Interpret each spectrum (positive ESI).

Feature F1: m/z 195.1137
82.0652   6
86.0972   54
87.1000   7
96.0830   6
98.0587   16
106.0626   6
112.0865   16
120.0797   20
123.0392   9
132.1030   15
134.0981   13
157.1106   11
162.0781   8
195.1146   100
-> The ion is C10H15N2O2+. A better scan would help confirm this. Observed at 81 s.

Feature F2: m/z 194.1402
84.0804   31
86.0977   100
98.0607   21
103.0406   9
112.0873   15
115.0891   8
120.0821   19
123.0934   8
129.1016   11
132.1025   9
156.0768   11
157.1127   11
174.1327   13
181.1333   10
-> Best ion formula, uncertain: C9H16N5+. A better scan would help confirm this. Observed at 81 s.

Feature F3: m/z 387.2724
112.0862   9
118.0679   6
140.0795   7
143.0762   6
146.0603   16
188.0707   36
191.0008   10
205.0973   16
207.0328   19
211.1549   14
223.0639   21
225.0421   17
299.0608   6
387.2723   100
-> The ion is C17H35N6O4+. A better scan would help confirm this. Observed at 81 s.

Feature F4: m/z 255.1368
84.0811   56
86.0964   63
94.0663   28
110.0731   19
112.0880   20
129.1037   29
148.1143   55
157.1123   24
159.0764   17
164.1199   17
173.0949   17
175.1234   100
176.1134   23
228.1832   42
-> Best ion formula, uncertain: C12H19N2O4+. (p = 0.77). Observed at 82 s.
Assigned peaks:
  m/z 84.0811 C5H10N+ (C7H9NO4 lost)
  m/z 86.0964 C5H12N+ (C7H7NO4 lost)
  m/z 94.0663 C6H8N+ (C6H11NO4 lost)
  m/z 159.0764 C6H11N2O3+ (C6H8O lost)
  m/z 164.1199 C11H16O+•
  m/z 175.1234 C11H15N2+ (CH4O4 lost)

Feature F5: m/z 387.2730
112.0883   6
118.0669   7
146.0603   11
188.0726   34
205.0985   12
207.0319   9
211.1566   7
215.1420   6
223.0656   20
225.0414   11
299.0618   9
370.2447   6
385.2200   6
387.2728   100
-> Likely magnesium adduct ion: MgC18H39N2O5+. (p = 0.96). Observed at 82 s.

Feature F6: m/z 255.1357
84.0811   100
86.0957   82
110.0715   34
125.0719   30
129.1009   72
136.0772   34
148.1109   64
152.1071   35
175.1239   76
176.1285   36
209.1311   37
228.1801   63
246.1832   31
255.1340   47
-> Best ion formula, uncertain: C12H19N2O4+. A better scan would help confirm this. Observed at 82 s.

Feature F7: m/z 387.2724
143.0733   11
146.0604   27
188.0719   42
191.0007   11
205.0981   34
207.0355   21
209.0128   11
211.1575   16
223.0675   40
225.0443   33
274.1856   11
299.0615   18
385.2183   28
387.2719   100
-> The ion is C17H35N6O4+. A better scan would help confirm this. Observed at 83 s.

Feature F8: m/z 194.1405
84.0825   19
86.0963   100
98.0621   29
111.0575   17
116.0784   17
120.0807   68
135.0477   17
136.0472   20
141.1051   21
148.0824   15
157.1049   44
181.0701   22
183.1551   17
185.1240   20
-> Best ion formula, uncertain: C9H16N5+. A better scan would help confirm this. Some main peaks are unassigned, so the spectrum may be mixed. Observed at 83 s.

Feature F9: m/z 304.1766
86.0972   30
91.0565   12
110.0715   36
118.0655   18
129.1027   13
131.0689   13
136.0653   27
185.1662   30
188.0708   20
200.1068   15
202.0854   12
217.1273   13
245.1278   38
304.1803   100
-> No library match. Formula: undetermined. Low-mass fragments fit 86.0972 C5H12N+. Commonly read as 86.0972 (leucine or isoleucine immonium), though other structures fit. Observed at 83 s.

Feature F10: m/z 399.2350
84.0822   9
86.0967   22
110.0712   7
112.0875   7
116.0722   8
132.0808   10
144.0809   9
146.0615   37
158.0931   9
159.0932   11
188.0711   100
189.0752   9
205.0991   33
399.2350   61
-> [M+H]+ of C17H30N6O5; a weak lead is Pyroglutamylisoleucylarginine, CCC(C)C(NC(=O)C1CCC(=O)N1)C(=O)NC(CCCN=C(N)N)C(=O)O or something close to it. (p = 0.65). Observed at 83 s.
Assigned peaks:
  m/z 86.0967 C5H12N+
  m/z 110.0712 C5H8N3+
  m/z 112.0875 C5H10N3+
  m/z 132.0808 C9H10N+
  m/z 144.0809 C10H10N+
  m/z 158.0931 C6H12N3O2+
  m/z 188.0711 C11H10NO2+
  m/z 399.2350 C17H31N6O5+ precursor

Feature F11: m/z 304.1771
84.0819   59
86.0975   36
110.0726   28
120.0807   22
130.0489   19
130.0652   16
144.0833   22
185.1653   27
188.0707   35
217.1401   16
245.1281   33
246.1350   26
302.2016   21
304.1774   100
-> [M+H]+ of C15H21N5O2; a weak lead is N=C(N)NCCCC1NC(=O)C(Cc2ccccc2)NC1=O or something close to it. Likely class: Carboxylic acids and derivatives. A better scan would help confirm this. (p = 0.67). Observed at 84 s.
Chance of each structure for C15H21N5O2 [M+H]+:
  N=C(N)NCCCC1NC(=O)C(Cc2ccccc2)NC1=O (0.67)
  other (0.33)
Assigned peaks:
  m/z 84.0819 C5H10N+
  m/z 86.0975 C5H12N+
  m/z 120.0807 C8H10N+ (C7H12N4O2 lost)
  m/z 130.0652 C9H8N+ (C6H14N4O2 lost)
  m/z 188.0707 C11H10NO2+ (C4H12N4 lost)
  m/z 245.1281 C14H17N2O2+ (CH5N3 lost)
  m/z 246.1350 C12H16N5O+ (C3H6O lost)
  m/z 304.1774 C15H22N5O2+ precursor

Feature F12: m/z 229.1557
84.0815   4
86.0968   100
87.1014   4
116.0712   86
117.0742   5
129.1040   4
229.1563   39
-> [M+H]+ of C11H20N2O3; a weak lead is H-Ile-Pro-OH, CCC(C)C(N)C(=O)N1CCCC1C(=O)O or something close to it. Likely class: Carboxylic acids and derivatives. (p = 0.51). Observed at 85 s.
Chance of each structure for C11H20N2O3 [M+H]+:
  H-Ile-Pro-OH, CCC(C)C(N)C(=O)N1CCCC1C(=O)O (0.18)
  Leucylproline, CC(C)CC(N)C(=O)N1CCCC1C(=O)O (0.14)
  other (0.68)
Assigned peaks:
  m/z 84.0815 C5H10N+ (C6H11NO3 lost)
  m/z 86.0968 C5H12N+ (C6H9NO3 lost)
  m/z 116.0712 C5H10NO2+ (C6H11NO lost)
  m/z 229.1563 C11H21N2O3+ precursor

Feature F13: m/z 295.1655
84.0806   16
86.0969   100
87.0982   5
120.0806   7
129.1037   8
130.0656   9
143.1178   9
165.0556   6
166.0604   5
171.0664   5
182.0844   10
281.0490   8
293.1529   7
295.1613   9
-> C15H23N2O4+; most likely C15H22N2O4 as [M+H]+. No structure assigned. (p = 0.83). Observed at 85 s.
Chance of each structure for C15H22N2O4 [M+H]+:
  H-Leu-Tyr-OH, CC(C)CC(N)C(=O)NC(Cc1ccc(O)cc1)C(=O)O (0.22)
  Ile-Tyr, CCC(C)C(N)C(=O)NC(Cc1ccc(O)cc1)C(=O)O (0.05)
  other (0.73)
Assigned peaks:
  m/z 84.0806 C5H10N+
  m/z 86.0969 C5H12N+
  m/z 120.0806 C8H10N+ (C7H13NO4 lost)
  m/z 130.0656 C9H8N+ (C6H15NO4 lost)
  m/z 143.1178 C7H15N2O+ (C8H8O3 lost)
  m/z 165.0556 C9H9O3+ (C6H14N2O lost)
  m/z 171.0664 C8H11O4+ (C7H12N2 lost)
  m/z 182.0844 C12H10N2+•

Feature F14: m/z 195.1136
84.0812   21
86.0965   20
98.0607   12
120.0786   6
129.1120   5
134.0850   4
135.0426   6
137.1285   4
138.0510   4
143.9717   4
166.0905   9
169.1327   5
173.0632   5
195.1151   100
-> The ion at 98.0607 would be the monomer if this is a proton-bound dimer. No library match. Ranked ion formulas (unconfirmed): C10H15N2O2+ (score 0.63, explains 37%). If right, neutral C10H14N2O2, [M+H]+. Assuming C10H15N2O2+: peaks explained: 98.0607 C5H8NO+, 86.0965 C5H12N+, 84.0812 C5H10N+. Observed at 85 s.

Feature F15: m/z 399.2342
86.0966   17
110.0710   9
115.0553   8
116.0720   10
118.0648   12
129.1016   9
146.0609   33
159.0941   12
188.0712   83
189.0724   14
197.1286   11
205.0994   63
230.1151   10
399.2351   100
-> [M+H]+ of C17H30N6O5; a weak lead is Pyroglutamylisoleucylarginine, CCC(C)C(NC(=O)C1CCC(=O)N1)C(=O)NC(CCCN=C(N)N)C(=O)O or something close to it. (p = 0.66). Observed at 85 s.
Assigned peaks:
  m/z 86.0966 C5H12N+
  m/z 110.0710 C5H8N3+
  m/z 115.0553 C9H7+
  m/z 118.0648 C8H8N+
  m/z 129.1016 C6H13N2O+
  m/z 146.0609 C9H8NO+
  m/z 188.0712 C11H10NO2+
  m/z 197.1286 C10H17N2O2+
  m/z 399.2351 C17H31N6O5+ precursor

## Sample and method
Source: Paraeggerthella hongkongensis
MS platform: maXis
Preparation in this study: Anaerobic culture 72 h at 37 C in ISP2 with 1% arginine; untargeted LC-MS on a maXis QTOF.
Run details: setting: anaerobic, 37 C; medium: ISP2 with 1% arginine; time: 72 h; strain: RC22A; method: maXis
Study: UCSF E lenta cultures of 30 isolates
